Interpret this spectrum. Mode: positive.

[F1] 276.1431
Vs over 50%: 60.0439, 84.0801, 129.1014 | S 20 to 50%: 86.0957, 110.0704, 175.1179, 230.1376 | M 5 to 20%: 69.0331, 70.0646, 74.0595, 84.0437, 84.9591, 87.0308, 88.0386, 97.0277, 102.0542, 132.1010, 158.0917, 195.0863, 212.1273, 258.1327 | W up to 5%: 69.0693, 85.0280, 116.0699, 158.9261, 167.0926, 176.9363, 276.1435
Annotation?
Best ion formula, uncertain: C12H22NO6+. Estimated probability 0.53. It comes off at 4.1 min.
Peak formulas, by exact mass: 276.1435 C12H22NO6+ precursor; 230.1376 C11H20NO4+; 212.1273 C11H18NO3+; 132.1010 C6H14NO2+; 116.0699 C5H10NO2+; 102.0542 C4H8NO2+; 97.0277 C5H5O2+; 88.0386 C3H6NO2+; 86.0957 C5H12N+; 85.0280 C4H5O2+; 84.0801 C5H10N+; 84.0437 C4H6NO+; 74.0595 C3H8NO+; 70.0646 C4H8N+; 69.0693 C5H9+; 69.0331 C4H5O+; 60.0439 C2H6NO+

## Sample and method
Source: Homo sapiens
Acquired on: Orbitrap Fusion Lumos
Material: plasma (NIST RM 8231 suite)
Method: C18 HSS T3, positive mode
Group: suite 3 material A
Extract: cold ethanol protein precipitation
Project: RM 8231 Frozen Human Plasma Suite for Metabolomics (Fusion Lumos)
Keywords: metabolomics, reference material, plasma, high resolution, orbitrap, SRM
